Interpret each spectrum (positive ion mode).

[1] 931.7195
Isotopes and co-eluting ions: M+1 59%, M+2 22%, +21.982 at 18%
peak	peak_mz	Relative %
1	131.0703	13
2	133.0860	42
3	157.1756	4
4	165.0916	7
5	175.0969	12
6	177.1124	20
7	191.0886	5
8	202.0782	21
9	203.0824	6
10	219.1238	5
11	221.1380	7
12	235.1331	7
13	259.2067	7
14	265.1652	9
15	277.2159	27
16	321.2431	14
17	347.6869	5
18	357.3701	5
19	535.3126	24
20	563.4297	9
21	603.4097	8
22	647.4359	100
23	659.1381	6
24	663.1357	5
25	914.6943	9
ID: No formula scored well. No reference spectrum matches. RT = 6.1 min CE 23.

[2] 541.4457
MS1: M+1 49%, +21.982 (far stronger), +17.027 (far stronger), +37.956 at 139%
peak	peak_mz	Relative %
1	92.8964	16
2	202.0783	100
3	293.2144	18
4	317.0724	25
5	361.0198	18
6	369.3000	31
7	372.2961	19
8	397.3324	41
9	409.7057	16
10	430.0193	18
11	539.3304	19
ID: Tentative composition C32H61O6+. Another ion of the same compound would help confirm this. RT = 6.2 min CE 23.

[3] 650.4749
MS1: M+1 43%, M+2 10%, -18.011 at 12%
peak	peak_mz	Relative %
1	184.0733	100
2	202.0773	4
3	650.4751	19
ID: Probably PC 26:0, C34H68NO8P, as [M+H]+. Estimated probability 0.72. RT = 6.1 min CE 23.
Fragment ions: m/z 184.0733 C5H15NO4P+; m/z 650.4751 precursor

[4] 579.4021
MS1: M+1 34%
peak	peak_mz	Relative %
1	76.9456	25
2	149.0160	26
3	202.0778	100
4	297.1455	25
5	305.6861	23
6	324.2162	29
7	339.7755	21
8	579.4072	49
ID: Tentative composition C32H60KO6+. Another ion of the same compound would help confirm this. RT = 6.1 min CE 23.

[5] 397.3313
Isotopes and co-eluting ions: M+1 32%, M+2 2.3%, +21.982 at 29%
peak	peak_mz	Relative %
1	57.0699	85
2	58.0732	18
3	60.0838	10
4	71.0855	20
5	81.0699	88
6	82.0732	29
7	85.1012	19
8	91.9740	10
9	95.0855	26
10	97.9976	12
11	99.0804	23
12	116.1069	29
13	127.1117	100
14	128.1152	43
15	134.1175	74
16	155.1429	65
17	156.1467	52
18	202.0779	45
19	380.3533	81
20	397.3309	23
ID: Tentative composition C24H45O4+. This scan alone may not settle the call. Estimated probability 0.79. RT = 6.1 min CE 23.
Fragment ions: m/z 57.0699 C4H9+; m/z 71.0855 C5H11+; m/z 81.0699 C6H9+; m/z 85.1012 C6H13+; m/z 95.0855 C7H11+; m/z 99.0804 C6H11O+; m/z 127.1117 C8H15O+; m/z 155.1429 C10H19O+; m/z 397.3309 precursor

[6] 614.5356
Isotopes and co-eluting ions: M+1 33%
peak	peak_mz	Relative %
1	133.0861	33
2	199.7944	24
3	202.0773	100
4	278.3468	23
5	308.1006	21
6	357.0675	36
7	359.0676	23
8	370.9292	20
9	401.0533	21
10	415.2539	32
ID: Tentative composition C36H72NO6+. This scan alone may not settle the call. Some main peaks are unassigned, so the spectrum may be mixed. RT = 6.1 min CE 23.

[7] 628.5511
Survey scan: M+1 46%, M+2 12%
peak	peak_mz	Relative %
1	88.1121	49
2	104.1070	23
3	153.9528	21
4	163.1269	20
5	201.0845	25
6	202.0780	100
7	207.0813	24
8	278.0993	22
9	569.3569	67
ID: Tentative composition C37H74NO6+. This scan alone may not settle the call. RT = 6.1 min CE 23.

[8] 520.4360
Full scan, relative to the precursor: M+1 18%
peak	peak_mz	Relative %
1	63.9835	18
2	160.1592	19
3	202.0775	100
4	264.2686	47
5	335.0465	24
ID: Tentative composition C32H58NO4+. This scan alone may not settle the call. RT = 6.1 min CE 23.

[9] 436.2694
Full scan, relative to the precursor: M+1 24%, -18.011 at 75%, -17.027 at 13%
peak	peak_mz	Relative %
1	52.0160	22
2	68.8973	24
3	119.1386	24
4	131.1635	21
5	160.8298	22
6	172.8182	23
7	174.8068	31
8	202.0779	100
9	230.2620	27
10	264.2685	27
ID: Tentative composition C24H38NO6+. Some main peaks are unassigned, so the spectrum may be mixed. RT = 6.1 min CE 23.

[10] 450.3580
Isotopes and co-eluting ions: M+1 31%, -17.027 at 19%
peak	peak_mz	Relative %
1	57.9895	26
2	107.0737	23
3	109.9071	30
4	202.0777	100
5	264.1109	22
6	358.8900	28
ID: Tentative composition C27H48NO4+. This scan alone may not settle the call. RT = 6.1 min CE 23.

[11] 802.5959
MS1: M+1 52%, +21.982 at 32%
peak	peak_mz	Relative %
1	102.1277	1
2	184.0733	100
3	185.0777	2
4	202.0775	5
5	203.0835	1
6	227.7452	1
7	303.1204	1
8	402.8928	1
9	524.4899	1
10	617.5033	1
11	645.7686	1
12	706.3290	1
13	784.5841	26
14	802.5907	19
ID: Probably PC 36:2;O, C44H84NO9P, as [M+H]+. Estimated probability 0.90. RT = 6.1 min CE 23.
Fragment ions: m/z 184.0733 C5H15NO4P+; m/z 784.5841 C44H83NO8P+ (H2O lost); m/z 802.5907 precursor

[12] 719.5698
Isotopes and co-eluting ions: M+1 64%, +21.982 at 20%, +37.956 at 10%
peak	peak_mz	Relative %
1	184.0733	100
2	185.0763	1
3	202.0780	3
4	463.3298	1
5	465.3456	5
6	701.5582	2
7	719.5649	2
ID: Likely formula C39H79N2O7P ([M+H]+, ion C39H80N2O7P+). Estimated probability 0.97. RT = 6.1 min CE 23.
Fragment ions: m/z 184.0733 C5H15NO4P+; m/z 465.3456 C23H50N2O5P+; m/z 719.5649 precursor

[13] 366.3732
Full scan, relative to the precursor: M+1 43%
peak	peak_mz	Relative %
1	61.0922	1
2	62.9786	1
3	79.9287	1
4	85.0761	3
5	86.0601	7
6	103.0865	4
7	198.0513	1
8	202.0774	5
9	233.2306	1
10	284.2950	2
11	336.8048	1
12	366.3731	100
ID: Tentative composition C24H48NO+. This scan alone may not settle the call. RT = 6.1 min CE 23.

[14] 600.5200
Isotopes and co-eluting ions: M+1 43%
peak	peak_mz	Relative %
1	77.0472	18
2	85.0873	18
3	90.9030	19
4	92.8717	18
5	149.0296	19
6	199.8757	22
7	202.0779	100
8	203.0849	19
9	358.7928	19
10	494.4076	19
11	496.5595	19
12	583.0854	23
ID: Composition C35H70NO6+; not identified further. This scan alone may not settle the call. RT = 6.1 min CE 23.

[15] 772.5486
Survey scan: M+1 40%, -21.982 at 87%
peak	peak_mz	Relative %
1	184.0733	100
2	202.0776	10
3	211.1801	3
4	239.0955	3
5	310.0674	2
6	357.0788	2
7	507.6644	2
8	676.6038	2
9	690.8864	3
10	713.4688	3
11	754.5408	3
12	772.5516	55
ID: Probably PC 34:3;O, C42H78NO9P, as [M+H]+. Estimated probability 0.71. RT = 6.1 min CE 23.
Fragment ions: m/z 184.0733 C5H15NO4P+; m/z 772.5516 precursor

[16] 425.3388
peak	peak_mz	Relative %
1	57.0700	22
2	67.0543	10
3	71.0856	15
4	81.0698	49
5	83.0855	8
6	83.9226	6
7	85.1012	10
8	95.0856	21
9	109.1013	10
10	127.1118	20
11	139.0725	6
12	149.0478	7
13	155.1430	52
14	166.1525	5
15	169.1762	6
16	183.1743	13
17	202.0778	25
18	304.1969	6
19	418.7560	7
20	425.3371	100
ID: Ranked ion formulas (unconfirmed): C27H46NaO2+ 0.32. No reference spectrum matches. The spectrum may be mixed. RT = 6.1 min CE 23.

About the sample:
Sample origin: Homo sapiens
Instrument: Thermo Orbitrap Exploris 240
This injection: treatment: HCMV infection (TB40/E-GFP); material: cultured fibroblast cells; time: 24 hours post infection; strain: HFF-hTERT fibroblasts; chromatography: Reversed phase; Phenomenex Kinetex C18 (100 x 2.1mm,2.6um)
Study: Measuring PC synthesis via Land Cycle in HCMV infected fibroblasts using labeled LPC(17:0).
